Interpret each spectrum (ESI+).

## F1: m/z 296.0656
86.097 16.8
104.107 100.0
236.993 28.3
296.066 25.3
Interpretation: [M+K]+ of C8H20NO6P, probably Glycero-3-phosphocholine, C[N+](C)(C)CCOP(=O)([O-])OCC(O)CO. Likely class: Glycerophospholipids. Retention 15 s.
Assigned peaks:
  86.097 C5H12N+
  104.107 C5H14NO+ choline
  236.993 C5H11KO6P+ (piece *CCOP(=O)([O-])OCC(O)CO)
  296.066 precursor
Candidates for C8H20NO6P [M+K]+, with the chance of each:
  0.87 Glycero-3-phosphocholine, C[N+](C)(C)CCOP(=O)([O-])OCC(O)CO
  0.13 none of these

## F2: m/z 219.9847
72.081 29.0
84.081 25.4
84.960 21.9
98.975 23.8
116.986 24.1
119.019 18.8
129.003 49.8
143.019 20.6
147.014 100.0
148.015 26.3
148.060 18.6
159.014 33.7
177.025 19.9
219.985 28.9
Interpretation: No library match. No formula scored well. Retention 14 s.

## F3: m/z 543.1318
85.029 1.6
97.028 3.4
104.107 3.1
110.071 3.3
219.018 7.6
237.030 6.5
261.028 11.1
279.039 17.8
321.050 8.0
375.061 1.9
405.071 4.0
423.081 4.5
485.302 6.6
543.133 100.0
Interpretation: The ion is C21H28NaO15+. A better scan would help confirm this. Retention 15 s.

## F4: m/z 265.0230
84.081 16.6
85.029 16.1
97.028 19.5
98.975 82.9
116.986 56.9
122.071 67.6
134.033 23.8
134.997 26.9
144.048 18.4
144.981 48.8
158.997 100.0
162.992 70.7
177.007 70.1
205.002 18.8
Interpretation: Likely calcium adduct ion: CaC7H13O8+. Retention 15 s.

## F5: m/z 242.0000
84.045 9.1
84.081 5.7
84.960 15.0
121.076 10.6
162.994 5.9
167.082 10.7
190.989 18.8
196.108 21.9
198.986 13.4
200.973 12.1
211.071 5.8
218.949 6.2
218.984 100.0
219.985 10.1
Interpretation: Likely inorganic or metal-containing ion. A better scan would help confirm this. Retention 14 s.

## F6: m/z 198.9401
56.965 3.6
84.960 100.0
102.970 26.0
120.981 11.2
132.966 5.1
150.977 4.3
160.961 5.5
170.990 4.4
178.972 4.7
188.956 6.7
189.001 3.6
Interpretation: Likely inorganic or metal-containing ion. Retention 14 s.

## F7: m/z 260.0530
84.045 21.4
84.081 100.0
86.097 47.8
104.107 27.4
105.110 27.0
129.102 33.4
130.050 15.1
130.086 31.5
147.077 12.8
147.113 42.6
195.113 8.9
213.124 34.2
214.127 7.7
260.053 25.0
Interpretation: Best ion formula, uncertain: C6H15NO8P+. The call may need more than this one scan. Retention 16 s.
Assigned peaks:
  84.045 C4H6NO+
  84.081 C5H10N+
  86.097 C5H12N+
  104.107 C5H14NO+
  130.050 C5H8NO3+
  130.086 C6H12NO2+
  260.053 precursor
Candidates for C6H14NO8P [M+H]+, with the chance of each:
  0.52 glycero-3-phosphoserine, NC(COP(=O)(O)OCC(O)CO)C(=O)O
  0.03 NC(COP(=O)(O)OC(CO)CO)C(=O)O
  0.45 none of these

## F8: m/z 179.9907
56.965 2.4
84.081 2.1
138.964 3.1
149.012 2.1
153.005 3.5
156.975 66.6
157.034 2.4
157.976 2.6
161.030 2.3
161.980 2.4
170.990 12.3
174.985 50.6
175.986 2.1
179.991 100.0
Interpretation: Likely inorganic or metal-containing ion. Retention 15 s.

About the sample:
Organism or sample type: Mus musculus
MS platform: Q Exactive
Preparation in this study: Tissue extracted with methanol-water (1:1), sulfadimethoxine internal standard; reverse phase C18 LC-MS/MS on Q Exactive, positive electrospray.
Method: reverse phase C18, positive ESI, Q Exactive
Extract: methanol-water (1:1)
Dataset: ABX 3D Mouse Plates 1-16
Keywords: 3DMouse
MassIVE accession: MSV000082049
